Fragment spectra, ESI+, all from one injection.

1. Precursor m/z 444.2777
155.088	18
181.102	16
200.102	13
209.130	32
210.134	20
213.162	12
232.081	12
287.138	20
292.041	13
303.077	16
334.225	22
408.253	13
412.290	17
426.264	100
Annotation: Losses from the precursor: H2O to 426.264, 2 H2O to 408.253. No formula scored well. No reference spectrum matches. Observed at 4.4 min.

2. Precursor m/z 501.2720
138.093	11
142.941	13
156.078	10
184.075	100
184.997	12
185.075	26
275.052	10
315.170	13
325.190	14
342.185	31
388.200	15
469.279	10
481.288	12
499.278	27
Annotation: No formula scored well. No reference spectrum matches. Observed at 4.7 min.

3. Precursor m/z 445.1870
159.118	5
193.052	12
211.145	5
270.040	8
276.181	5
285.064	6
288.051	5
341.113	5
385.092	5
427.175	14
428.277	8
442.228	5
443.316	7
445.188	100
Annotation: Losses from the precursor: H2O to 427.175. Formula candidates: C23H30N2O5P+, score 0.22; C22H26FN4O5+, score 0.16. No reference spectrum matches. Observed at 4.3 min.

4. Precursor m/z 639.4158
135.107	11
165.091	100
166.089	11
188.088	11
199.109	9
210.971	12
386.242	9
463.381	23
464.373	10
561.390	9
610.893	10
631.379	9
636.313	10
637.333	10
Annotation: Losses from the precursor: C6H8O6 to 463.381. No formula scored well. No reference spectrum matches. Observed at 5.9 min.

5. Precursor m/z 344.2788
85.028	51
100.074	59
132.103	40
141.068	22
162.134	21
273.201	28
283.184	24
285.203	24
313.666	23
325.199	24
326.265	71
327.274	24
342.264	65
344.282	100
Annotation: Tentative composition C19H38NO4+. Observed at 5.2 min.

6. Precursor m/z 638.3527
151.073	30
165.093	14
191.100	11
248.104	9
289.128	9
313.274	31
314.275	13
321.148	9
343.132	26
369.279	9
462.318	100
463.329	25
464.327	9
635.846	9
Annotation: Tentative composition C33H52NO11+. Observed at 5.2 min.
Fragment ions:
463.329 C27H45NO5+•
462.318 C27H44NO5+ loss of C6H8O6
369.279 C25H37O2+
321.148 C21H21O3+
248.104 C17H14NO+
151.073 C9H11O2+

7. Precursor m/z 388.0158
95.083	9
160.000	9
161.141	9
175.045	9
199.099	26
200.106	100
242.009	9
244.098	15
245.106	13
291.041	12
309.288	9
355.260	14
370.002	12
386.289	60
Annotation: Losses from the precursor: H2O to 370.002. No formula scored well. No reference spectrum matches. Observed at 5.2 min.

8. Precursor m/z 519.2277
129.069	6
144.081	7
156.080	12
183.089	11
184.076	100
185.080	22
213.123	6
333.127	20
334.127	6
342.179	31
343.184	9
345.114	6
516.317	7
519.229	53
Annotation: Small ions: 156.080 C11H10N+, 129.069 C10H9+. No formula scored well. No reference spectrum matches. Observed at 4.5 min.

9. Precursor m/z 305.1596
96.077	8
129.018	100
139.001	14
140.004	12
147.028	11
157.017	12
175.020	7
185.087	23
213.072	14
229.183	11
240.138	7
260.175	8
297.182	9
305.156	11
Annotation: Ion C14H25O7+, likely [M+H]+ of C14H24O7; structure open. Likely class: Carboxylic acids and derivatives. Observed at 4.7 min.
Fragment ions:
305.156 precursor
147.028 C5H7O5+ loss of C9H18O2
129.018 C5H5O4+ loss of C9H20O3
Ranked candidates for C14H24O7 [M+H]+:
5-butoxy-3-butoxycarbonyl-3-hydroxy-5-oxopentanoic acid, CCCCOC(=O)CC(O)(CC(=O)O)C(=O)OCCCC (0.13)
1,3-Dibutyl citrate, CCCCOC(=O)CC(O)(CC(=O)OCCCC)C(=O)O (0.06)
CCCCCCOC(=O)CC(O)(CC(=O)OCC)C(=O)O (0.04)
5-ethoxy-3-hexoxycarbonyl-3-hydroxy-5-oxopentanoic acid, CCCCCCOC(=O)C(O)(CC(=O)O)CC(=O)OCC (0.04)
CCC(C)OC(=O)CC(O)(CC(=O)OC(C)CC)C(=O)O (0.04)
other (0.69)

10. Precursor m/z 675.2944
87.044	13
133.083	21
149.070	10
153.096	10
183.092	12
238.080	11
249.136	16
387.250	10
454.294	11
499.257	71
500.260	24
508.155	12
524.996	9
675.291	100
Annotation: Losses from the precursor: C6H8O6 to 499.257. Small ions: 87.044 C4H7O2+. No formula scored well. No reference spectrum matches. Observed at 4.2 min.

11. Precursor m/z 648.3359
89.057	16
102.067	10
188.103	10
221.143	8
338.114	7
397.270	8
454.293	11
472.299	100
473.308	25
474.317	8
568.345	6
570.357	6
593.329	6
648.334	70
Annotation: Tentative composition C32H51NNaO11+. Observed at 4.4 min.
Fragment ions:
648.334 precursor
472.299 C26H43NNaO5+ loss of C6H8O6
188.103 C10H15NNaO+
Ranked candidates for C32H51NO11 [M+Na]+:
Glycochenodeoxycholic acid 3-glucuronide, CC(CCC(=O)NCC(=O)O)C1CCC2C3C(O)CC4CC(OC5OC(C(=O)O)C(O)C(O)C5O)CCC4(C)C3CCC12C (0.21)
CC(CCC(=O)NCC(=O)O)C1CCC2C3CCC4CC(OC5OC(C(=O)O)C(O)C(O)C5O)CCC4(C)C3CC(O)C12C (in silico) (0.04)
other (0.75)

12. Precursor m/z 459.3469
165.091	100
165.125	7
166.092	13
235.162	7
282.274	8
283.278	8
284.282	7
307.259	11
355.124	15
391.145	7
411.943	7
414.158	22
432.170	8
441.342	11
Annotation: Tentative composition C29H47O4+. Observed at 5.4 min.
Fragment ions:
307.259 C20H35O2+ loss of C9H12O2
165.125 C11H17O+
165.091 C10H13O2+

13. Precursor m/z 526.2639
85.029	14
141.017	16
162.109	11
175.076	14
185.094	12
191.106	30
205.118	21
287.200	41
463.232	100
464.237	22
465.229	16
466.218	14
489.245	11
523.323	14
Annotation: Ion C26H40NO10+, likely [M+NH4]+ of C26H36O10; structure open. This scan alone may not settle the call. Observed at 5.0 min.
Fragment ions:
466.218 C24H34O9+•
465.229 C24H35NO8+•
463.232 C25H35O8+ loss of CH5NO2
287.200 C19H27O2+
191.106 C12H15O2+
185.094 C13H13O+
141.017 C6H5O4+
85.029 C4H5O2+

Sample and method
Source: Homo sapiens
MS platform: maXis
Preparation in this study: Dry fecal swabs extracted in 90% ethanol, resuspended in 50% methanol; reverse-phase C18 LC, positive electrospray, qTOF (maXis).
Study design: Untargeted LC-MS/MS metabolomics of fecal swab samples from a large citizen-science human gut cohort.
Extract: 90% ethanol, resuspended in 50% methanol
Material: feces
Data set: AmericanGut3K dataset
